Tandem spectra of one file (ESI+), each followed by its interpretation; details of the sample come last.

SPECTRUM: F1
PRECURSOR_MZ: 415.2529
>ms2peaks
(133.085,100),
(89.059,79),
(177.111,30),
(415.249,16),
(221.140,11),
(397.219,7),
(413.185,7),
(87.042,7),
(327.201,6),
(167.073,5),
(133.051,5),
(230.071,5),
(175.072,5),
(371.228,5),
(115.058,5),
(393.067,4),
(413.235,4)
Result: Likely Nonaethylene glycol, OCCOCCOCCOCCOCCOCCOCCOCCOCCO (C18H38O10, [M+H]+). This scan alone may not settle the call. Eluted at 36 s.
Candidates for C18H38O10 [M+H]+, with the chance of each: Nonaethylene glycol, OCCOCCOCCOCCOCCOCCOCCOCCOCCO: 90%; none of these: 10%

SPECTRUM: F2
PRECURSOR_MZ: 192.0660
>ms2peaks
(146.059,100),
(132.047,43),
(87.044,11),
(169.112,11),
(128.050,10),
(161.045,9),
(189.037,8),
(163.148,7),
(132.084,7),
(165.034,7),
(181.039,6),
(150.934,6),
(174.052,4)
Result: Composition C10H10NO3+; not identified further. This scan alone may not settle the call. Eluted at 57 s.

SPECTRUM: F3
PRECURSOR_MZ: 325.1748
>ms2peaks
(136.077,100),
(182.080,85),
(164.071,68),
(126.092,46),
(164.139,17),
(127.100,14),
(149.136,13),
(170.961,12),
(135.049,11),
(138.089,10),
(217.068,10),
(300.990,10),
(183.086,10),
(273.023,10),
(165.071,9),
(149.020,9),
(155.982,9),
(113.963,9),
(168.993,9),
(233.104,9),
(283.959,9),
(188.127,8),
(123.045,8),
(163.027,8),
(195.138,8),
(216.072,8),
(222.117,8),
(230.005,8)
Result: Best ion formula, uncertain: C16H25N2O5+. This scan alone may not settle the call. Eluted at 69 s.

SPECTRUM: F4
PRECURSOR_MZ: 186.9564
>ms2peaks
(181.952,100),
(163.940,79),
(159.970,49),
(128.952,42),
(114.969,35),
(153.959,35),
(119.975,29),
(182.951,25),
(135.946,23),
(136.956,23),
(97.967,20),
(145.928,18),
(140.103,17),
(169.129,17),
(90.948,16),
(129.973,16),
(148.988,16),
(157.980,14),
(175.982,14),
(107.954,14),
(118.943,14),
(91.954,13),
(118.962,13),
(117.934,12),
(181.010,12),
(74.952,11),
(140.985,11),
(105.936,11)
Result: Likely inorganic or metal-containing ion. This scan alone may not settle the call. Eluted at 51 s.

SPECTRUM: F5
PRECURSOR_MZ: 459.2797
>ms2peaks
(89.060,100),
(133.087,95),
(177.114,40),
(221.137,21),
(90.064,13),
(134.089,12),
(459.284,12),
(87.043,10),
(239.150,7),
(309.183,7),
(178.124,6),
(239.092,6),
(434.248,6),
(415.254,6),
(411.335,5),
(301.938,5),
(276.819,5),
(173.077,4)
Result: Likely decaethylene glycol, OCCOCCOCCOCCOCCOCCOCCOCCOCCOCCO (C20H42O11, [M+H]+). This scan alone may not settle the call. Eluted at 47 s.
Candidates for C20H42O11 [M+H]+, with the chance of each: decaethylene glycol, OCCOCCOCCOCCOCCOCCOCCOCCOCCOCCO: 77%; none of these: 23%

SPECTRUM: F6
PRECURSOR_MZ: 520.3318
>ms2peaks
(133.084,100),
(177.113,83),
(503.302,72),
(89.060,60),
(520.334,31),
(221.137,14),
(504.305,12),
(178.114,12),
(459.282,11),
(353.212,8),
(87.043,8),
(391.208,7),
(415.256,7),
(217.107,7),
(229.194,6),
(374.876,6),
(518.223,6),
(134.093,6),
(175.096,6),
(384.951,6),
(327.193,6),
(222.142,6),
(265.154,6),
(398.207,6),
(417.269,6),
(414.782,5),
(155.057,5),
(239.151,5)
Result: Composition C22H50NO12+; not identified further. This scan alone may not settle the call. Eluted at 61 s.

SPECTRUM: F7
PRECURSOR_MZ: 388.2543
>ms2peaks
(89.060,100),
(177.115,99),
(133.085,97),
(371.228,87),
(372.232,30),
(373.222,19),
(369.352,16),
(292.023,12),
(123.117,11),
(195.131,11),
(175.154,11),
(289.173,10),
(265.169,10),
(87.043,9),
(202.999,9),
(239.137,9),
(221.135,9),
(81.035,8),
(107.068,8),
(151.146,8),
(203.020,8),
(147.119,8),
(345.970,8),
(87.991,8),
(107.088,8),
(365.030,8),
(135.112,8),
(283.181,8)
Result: Fragments: 371.228 C16H35O9+, 123.117 C9H15+, 89.060 C4H9O2+. Best ion formula, uncertain: C16H38NO9+. Eluted at 33 s.

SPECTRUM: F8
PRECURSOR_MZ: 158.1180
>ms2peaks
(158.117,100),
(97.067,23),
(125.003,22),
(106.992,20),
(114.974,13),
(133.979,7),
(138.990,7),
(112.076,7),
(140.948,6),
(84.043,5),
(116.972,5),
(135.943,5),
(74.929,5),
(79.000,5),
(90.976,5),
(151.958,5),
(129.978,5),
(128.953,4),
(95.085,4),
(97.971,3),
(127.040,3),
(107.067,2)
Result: Composition C8H16NO2+; not identified further. This scan alone may not settle the call. Eluted at 33 s.

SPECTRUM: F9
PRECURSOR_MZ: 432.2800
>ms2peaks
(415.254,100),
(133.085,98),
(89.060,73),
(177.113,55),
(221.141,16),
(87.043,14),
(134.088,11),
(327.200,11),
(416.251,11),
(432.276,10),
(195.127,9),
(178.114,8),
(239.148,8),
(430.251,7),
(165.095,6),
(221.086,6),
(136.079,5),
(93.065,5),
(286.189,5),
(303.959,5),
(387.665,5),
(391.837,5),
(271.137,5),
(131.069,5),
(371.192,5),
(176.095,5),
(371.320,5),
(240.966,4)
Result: Likely Nonaethylene glycol, OCCOCCOCCOCCOCCOCCOCCOCCOCCO (C18H38O10, [M+NH4]+). Likely class: Organooxygen compounds. Eluted at 37 s.
Candidates for C18H38O10 [M+NH4]+, with the chance of each: Nonaethylene glycol, OCCOCCOCCOCCOCCOCCOCCOCCOCCO: 83%; none of these: 17%

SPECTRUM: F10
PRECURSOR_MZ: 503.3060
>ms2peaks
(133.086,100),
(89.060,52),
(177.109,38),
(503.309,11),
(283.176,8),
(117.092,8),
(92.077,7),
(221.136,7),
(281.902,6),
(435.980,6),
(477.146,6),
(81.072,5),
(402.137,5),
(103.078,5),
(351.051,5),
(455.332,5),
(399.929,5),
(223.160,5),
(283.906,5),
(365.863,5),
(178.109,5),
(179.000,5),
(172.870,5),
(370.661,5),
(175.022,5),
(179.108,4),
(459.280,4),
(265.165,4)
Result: Likely undecaethylene glycol, OCCOCCOCCOCCOCCOCCOCCOCCOCCOCCOCCO (C22H46O12, [M+H]+). Eluted at 59 s.
Candidates for C22H46O12 [M+H]+, with the chance of each: undecaethylene glycol, OCCOCCOCCOCCOCCOCCOCCOCCOCCOCCOCCO: 83%; none of these: 17%

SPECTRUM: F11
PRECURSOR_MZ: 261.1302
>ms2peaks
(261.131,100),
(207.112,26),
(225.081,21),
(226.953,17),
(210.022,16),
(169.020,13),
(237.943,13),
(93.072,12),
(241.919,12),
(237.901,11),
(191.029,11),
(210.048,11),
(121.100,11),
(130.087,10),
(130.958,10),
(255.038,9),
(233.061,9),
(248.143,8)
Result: Best ion formula, uncertain: C10H22NaO6+. This ion alone may not settle the call. Much of the strong signal is not assigned to this ion. Eluted at 60 s.

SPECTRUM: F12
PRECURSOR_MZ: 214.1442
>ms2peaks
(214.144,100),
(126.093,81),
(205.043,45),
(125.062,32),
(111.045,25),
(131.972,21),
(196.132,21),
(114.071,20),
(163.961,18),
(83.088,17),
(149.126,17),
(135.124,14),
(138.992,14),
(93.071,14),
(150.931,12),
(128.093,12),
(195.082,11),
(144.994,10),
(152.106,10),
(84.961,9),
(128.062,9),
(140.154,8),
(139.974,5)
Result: Ion C11H20NO3+, likely [M+H]+ of C11H19NO3; structure open. Much of the strong signal is not assigned to this ion. Eluted at 57 s.

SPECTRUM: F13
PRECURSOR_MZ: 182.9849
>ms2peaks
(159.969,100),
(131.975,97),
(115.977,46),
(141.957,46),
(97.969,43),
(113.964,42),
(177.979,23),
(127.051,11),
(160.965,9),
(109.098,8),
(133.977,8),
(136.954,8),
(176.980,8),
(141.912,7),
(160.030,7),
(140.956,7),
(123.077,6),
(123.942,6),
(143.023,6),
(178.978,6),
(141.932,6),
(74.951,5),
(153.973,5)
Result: Likely inorganic or metal-containing ion. Eluted at 38 s.

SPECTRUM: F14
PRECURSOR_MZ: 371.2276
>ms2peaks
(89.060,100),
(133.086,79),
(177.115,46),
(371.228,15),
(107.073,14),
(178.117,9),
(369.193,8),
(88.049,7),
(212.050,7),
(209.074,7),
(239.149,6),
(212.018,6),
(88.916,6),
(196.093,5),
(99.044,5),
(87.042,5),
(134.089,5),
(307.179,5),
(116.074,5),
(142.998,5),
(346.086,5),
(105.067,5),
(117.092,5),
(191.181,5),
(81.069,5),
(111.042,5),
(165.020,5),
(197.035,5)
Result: Best ion formula, uncertain: C16H35O9+. This scan alone may not settle the call. Eluted at 33 s.

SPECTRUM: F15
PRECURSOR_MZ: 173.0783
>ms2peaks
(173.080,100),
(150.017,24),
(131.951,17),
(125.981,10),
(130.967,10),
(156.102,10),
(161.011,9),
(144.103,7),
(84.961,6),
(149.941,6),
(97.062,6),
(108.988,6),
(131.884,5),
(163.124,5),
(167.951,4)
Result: Best ion formula, uncertain: C6H14NaO4+. This ion alone may not settle the call. Eluted at 39 s.

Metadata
Source: Homo sapiens
Instrument: maXis
Preparation in this study: Swab heads extracted with 90% ethanol, sonicated, dried and resuspended; RP-HPLC (Kinetex C18) with Bruker Impact HD qTOF, positive ESI, data-dependent MS/MS, 13 min gradient.
This injection: material: feces (swab extract); method: RP C18 LC-MS/MS positive, maXis qTOF; extract: 90% ethanol
Project: AMG 500 antibiotics 09222016
Tags: Fecal, American Gut, antibiotic
Accession: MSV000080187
